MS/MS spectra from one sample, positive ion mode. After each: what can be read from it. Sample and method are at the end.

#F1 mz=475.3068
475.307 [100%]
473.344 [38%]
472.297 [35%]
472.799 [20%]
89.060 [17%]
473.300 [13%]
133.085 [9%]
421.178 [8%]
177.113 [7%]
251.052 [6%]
Low-mass fragments fit 89.060 C4H9O2+. Formula: undetermined. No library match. Retention time: 7.3 min.

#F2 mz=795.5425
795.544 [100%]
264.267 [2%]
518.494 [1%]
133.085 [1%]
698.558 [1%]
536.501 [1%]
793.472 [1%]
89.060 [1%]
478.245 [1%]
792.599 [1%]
Ion formula probably C39H80NaO14+. This ion alone may not settle the call. Retention time: 7.3 min.

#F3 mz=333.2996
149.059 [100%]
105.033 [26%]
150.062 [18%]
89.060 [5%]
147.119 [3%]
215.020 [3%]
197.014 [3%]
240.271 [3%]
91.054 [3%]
Ion C19H41O4+, likely [M+H]+ of C19H40O4; structure open. Retention time: 7.3 min.

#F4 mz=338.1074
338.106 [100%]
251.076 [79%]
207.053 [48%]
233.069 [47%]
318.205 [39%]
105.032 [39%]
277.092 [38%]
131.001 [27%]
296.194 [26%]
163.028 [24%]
Ion formula probably C18H18NaO5+. The selected precursor is its M+1 isotope peak. Retention time: 7.4 min.

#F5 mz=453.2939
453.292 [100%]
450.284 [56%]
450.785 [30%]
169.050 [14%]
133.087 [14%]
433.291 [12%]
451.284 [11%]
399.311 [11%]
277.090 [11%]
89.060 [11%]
Low-mass fragments fit 89.060 C4H9O2+. Formula: undetermined. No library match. Retention time: 7.4 min.

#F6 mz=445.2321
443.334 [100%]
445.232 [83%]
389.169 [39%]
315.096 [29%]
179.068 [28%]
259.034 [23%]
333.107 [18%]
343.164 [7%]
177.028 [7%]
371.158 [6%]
Ion formula probably C20H39NaO7P+. Confidence 0.90. Retention time: 7.5 min.
Peak formulas, by exact mass: 177.028 = C4H11NaO4P+; 179.068 = C8H12NaO3+; 259.034 = C8H13NaO6P+; 315.096 = C12H21NaO6P+; 333.107 = C12H23NaO7P+; 343.164 = C15H29NaO5P+; 371.158 = C16H29NaO6P+ (C4H10O lost); 389.169 = C16H31NaO7P+ (C4H8 lost); 445.232 = C20H39NaO7P+ precursor

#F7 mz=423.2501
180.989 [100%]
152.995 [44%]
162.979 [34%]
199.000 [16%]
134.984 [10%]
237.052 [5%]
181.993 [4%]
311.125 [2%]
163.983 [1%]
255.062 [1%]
Tentatively dibutyl 2-dibutoxyphosphorylbutanedioate, CCCCOC(=O)CC(C(=O)OCCCC)P(=O)(OCCCC)OCCCC (C20H39O7P, [M+H]+). Confidence 0.64. Retention time: 7.5 min.
Structure candidates for C20H39O7P [M+H]+, most likely first: dibutyl 2-dibutoxyphosphorylbutanedioate, CCCCOC(=O)CC(C(=O)OCCCC)P(=O)(OCCCC)OCCCC (64%); other (36%)
Peak formulas, by exact mass: 134.984 = C3H4O4P+; 152.995 = C3H6O5P+; 162.979 = C4H4O5P+; 180.989 = C4H6O6P+; 199.000 = C4H8O7P+; 237.052 = C8H14O6P+

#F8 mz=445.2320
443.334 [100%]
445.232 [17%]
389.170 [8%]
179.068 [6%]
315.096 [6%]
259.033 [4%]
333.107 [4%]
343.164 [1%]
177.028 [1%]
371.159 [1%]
Ion formula probably C20H39NaO7P+. Much of the strong signal is not assigned to this ion. Retention time: 7.5 min.

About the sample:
Organism: Homo sapiens
Acquired on: maXis
Preparation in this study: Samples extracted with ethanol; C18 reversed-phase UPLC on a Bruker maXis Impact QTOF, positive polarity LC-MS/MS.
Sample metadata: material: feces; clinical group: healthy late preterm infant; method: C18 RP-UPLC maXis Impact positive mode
